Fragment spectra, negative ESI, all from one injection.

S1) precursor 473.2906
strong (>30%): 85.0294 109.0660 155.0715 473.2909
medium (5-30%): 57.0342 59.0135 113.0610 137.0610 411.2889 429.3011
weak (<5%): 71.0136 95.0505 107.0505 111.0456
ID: Tentatively Ambruticin, CCC1OC(C(C)=CC(C)C=CC2C(C)C2C=CC2OC(CC(=O)O)CC(O)C2O)CC=C1C (C28H42O6, [M-H]-). Class: Organooxygen compounds.
Annotated peaks: 57.0342: C3H5O- | 59.0135: C2H3O2- | 71.0136: C3H3O2- | 85.0294: C4H5O2- | 95.0505: C6H7O- | 107.0505: C7H7O- | 109.0660: C7H9O- | 111.0456: C6H7O2- | 113.0610: C6H9O2- | 137.0610: C8H9O2- | 155.0715: C8H11O3- | 429.3011: C27H41O4- (CO2 lost) | 473.2909: C28H41O6- (precursor)
Possible structures for C28H42O6 [M-H]- (probability): Ambruticin, CCC1OC(C(C)=CC(C)C=CC2C(C)C2C=CC2OC(CC(=O)O)CC(O)C2O)CC=C1C: 0.56 | something else: 0.44

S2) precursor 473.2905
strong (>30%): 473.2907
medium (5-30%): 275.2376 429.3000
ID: Likely formula C28H42O6 ([M-H]-, ion C28H41O6-).
Annotated peaks: 275.2376: C19H31O- (C9H10O5 lost) | 429.3000: C27H41O4- (CO2 lost) | 473.2907: C28H41O6- (precursor)

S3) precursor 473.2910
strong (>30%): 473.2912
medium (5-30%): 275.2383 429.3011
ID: Likely formula C28H42O6 ([M-H]-, ion C28H41O6-).
Annotated peaks: 275.2383: C19H31O- (C9H10O5 lost) | 429.3011: C27H41O4- (CO2 lost) | 473.2912: C28H41O6- (precursor)

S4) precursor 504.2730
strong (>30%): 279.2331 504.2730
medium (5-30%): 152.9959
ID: Likely formula C24H44NO8P ([M-H]-, ion C24H43NO8P-). Class: Glycerophospholipids.
Annotated peaks: 152.9959: C3H6O5P- | 279.2331: C18H31O2- | 504.2730: C24H43NO8P- (precursor)
Possible structures for C24H44NO8P [M-H]- (probability): CCCCCC=CCC=CCCCCCCCC(=O)OCC(O)COP(=O)(O)OCCNC=O (in silico): 0.18 | CCCCC=CCC=CCCCCCCCC(=O)NCCOP(=O)(O)OCC(O)COC(C)=O: 0.06 | something else: 0.76

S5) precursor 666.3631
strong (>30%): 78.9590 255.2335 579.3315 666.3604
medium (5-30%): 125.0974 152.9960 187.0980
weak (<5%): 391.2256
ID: Probably PS 25:1;O2, C31H58NO12P, as [M-H]-.
Annotated peaks: 78.9590: O3P- | 125.0974: C8H13O- | 152.9960: C3H6O5P- | 187.0980: C9H15O4- | 255.2335: C16H31O2- | 391.2256: C19H36O6P- | 579.3315: C28H52O10P- (C3H5NO2 lost) | 666.3604: C31H57NO12P- (precursor)

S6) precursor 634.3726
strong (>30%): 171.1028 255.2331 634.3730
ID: Likely formula C31H58NO10P ([M-H]-, ion C31H57NO10P-). Class: Glycerophospholipids.
Annotated peaks: 171.1028: C9H15O3- | 255.2331: C16H31O2- | 634.3730: C31H57NO10P- (precursor)
Possible structures for C31H58NO10P [M-H]- (probability): CCCCCCCCCCCCCCCC(=O)OCC(COP(=O)(O)OCCNC=O)OC(=O)CCCCCCCC=O (in silico): 0.10 | something else: 0.90

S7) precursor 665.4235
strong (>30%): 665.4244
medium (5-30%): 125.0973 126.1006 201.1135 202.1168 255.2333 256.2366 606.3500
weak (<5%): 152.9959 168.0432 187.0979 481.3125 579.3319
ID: Tentatively the lipid PC 25:1;O2 (C33H64NO10P, [M-H]-). The selected precursor is its M+1 isotope peak.

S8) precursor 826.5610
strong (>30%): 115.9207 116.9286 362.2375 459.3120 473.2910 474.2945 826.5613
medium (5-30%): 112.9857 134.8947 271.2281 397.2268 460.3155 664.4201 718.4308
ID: Tentative composition C45H81NO10P-.
Annotated peaks: 271.2281: C16H31O3- | 397.2268: C24H31NO4-• | 459.3120: C28H43O5- | 473.2910: C28H41O6- | 664.4201: C33H63NO10P- (C12H18 lost) | 826.5613: C45H81NO10P- (precursor)

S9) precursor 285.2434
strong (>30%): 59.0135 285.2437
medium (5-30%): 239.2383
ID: Composition C17H33O3-; not identified further. Class: Fatty Acyls.
Annotated peaks: 59.0135: C2H3O2- | 239.2383: C16H31O- (CH2O2 lost) | 285.2437: C17H33O3- (precursor)

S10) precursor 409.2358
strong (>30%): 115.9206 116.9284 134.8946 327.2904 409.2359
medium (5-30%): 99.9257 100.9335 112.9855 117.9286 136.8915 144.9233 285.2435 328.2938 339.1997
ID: Composition C19H38O7P-; not identified further. This scan alone may not settle the call. Much of the strong signal is not assigned to this ion.

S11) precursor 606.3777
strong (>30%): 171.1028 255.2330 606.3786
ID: Tentatively the lipid PE 25:1;O (C30H58NO9P, [M-H]-).
Annotated peaks: 171.1028: C9H15O3- | 255.2330: C16H31O2- | 606.3786: C30H57NO9P- (precursor)

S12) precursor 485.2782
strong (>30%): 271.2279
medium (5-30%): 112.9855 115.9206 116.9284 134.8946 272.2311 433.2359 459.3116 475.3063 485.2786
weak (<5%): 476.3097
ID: Tentative formulas, best first: C22H45O9S-, score 0.09.

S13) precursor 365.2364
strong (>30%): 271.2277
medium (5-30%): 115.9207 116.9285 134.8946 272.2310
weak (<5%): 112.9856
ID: Tentative composition C18H37O5S-.
Annotated peaks: 271.2277: C16H31O3- (C2H6O2S lost)
Possible structures (probability): 1-Hexadecanesulfonic acid, CCCCCCCCCCCCCCCCS(=O)(=O)O as [M+CH3COO]-: 0.13 | {[(12S)-12-hydroxyoctadecyl]oxy}sulfonic acid, CCCCCCC(O)CCCCCCCCCCCOS(=O)(=O)O as [M-H]-: 0.03 | 10-hydroxyoctadecyl hydrogen sulfate, CCCCCCCCC(O)CCCCCCCCCOS(=O)(=O)O as [M-H]-: 0.03 | something else: 0.81

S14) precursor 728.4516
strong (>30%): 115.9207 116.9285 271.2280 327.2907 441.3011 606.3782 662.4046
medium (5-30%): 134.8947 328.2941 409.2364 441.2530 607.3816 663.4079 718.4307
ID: Tentatively the lipid PC 30:4;O2 (C38H68NO10P, [M-H]-). This scan alone may not settle the call.
Annotated peaks: 271.2280: C16H31O3- | 327.2907: C20H39O3- | 409.2364: C19H38O7P- | 441.3011: C28H41O4- | 606.3782: C30H57NO9P- (C8H10O lost) | 662.4046: C33H61NO10P- (C5H6 lost)

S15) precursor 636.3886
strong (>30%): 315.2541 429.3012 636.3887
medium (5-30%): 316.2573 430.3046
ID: Likely formula C31H60NO10P ([M-H]-, ion C31H59NO10P-). Class: Glycerophospholipids. This scan alone may not settle the call.
Annotated peaks: 315.2541: C18H35O4- | 636.3887: C31H59NO10P- (precursor)

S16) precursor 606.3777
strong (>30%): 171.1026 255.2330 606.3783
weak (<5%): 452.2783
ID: Tentatively the lipid PE 25:1;O (C30H58NO9P, [M-H]-).
Annotated peaks: 171.1026: C9H15O3- | 255.2330: C16H31O2- | 452.2783: C21H43NO7P- (C9H14O2 lost) | 606.3783: C30H57NO9P- (precursor)

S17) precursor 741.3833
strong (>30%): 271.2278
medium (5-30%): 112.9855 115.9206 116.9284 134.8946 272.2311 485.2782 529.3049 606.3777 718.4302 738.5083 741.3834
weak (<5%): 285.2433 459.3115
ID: Probably PI 25:1;O2, C34H63O15P, as [M-H]-. This scan alone may not settle the call.
Annotated peaks: 271.2278: C16H31O3- | 285.2433: C17H33O3- | 741.3834: C34H62O15P- (precursor)

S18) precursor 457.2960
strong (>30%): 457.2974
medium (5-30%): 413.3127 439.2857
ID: Tentative composition C28H41O5-.
Annotated peaks: 439.2857: C28H39O4- (H2O lost) | 457.2974: C28H41O5- (precursor)

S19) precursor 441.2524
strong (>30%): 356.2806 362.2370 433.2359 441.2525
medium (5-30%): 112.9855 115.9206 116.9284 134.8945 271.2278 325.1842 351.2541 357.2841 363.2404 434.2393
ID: Composition C20H41O8S-; not identified further. This scan alone may not settle the call.

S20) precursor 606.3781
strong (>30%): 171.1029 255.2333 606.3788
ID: Tentatively the lipid PE 25:1;O (C30H58NO9P, [M-H]-).
Annotated peaks: 171.1029: C9H15O3- | 255.2333: C16H31O2- | 606.3788: C30H57NO9P- (precursor)

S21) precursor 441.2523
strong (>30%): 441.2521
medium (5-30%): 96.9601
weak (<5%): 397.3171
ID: Tentatively CCCCCCCCCCCCOCCOCCOCCOCCOS(=O)(=O)O or a related isomer (C20H42O8S, [M-H]-). Class: Organic sulfuric acids and derivatives. This scan alone may not settle the call.
Annotated peaks: 96.9601: HO4S- | 441.2521: C20H41O8S- (precursor)
Possible structures for C20H42O8S [M-H]- (probability): CCCCCCCCCCCCOCCOCCOCCOCCOS(=O)(=O)O: 0.53 | something else: 0.47

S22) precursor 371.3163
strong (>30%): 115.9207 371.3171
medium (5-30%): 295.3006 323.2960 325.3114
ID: Composition C22H43O4-; not identified further.

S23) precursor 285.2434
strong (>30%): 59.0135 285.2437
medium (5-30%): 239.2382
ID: Composition C17H33O3-; not identified further. Class: Fatty Acyls.
Annotated peaks: 59.0135: C2H3O2- | 239.2382: C16H31O- (CH2O2 lost) | 285.2437: C17H33O3- (precursor)

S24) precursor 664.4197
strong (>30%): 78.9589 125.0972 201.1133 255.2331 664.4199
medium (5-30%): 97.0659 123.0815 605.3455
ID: Tentatively the lipid PC 25:1;O2 (C33H64NO10P, [M-H]-).
Annotated peaks: 78.9589: O3P- | 97.0659: C6H9O- | 123.0815: C8H11O- | 125.0972: C8H13O- | 201.1133: C10H17O4- | 255.2331: C16H31O2- | 605.3455: C30H54O10P- (C3H9N lost) | 664.4199: C33H63NO10P- (precursor)

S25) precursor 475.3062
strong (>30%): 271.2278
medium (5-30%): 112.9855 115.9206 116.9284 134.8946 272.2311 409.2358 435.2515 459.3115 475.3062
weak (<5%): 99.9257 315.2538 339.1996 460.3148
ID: Likely formula C28H44O6 ([M-H]-, ion C28H43O6-). This scan alone may not settle the call.
Annotated peaks: 271.2278: C16H31O3- | 315.2538: C18H35O4- (C10H8O2 lost) | 475.3062: C28H43O6- (precursor)

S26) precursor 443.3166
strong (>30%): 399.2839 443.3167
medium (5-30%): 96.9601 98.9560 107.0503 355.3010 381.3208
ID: Tentative composition C28H43O4-. This scan alone may not settle the call.

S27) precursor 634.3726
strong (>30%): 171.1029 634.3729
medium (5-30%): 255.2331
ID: Likely formula C31H58NO10P ([M-H]-, ion C31H57NO10P-). Class: Glycerophospholipids.
Annotated peaks: 171.1029: C9H15O3- | 255.2331: C16H31O2- | 634.3729: C31H57NO10P- (precursor)
Possible structures for C31H58NO10P [M-H]- (probability): CCCCCCCCCCCCCCCC(=O)OCC(COP(=O)(O)OCCNC=O)OC(=O)CCCCCCCC=O (in silico): 0.10 | something else: 0.90

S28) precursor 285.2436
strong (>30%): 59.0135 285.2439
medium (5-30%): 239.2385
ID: Composition C17H33O3-; not identified further. Class: Fatty Acyls.
Annotated peaks: 59.0135: C2H3O2- | 239.2385: C16H31O- (CH2O2 lost) | 285.2439: C17H33O3- (precursor)

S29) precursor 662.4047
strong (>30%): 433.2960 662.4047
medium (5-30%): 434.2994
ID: Probably PE 28:2;O2, C33H62NO10P, as [M-H]-. This scan alone may not settle the call.
Annotated peaks: 433.2960: C26H41O5- | 662.4047: C33H61NO10P- (precursor)
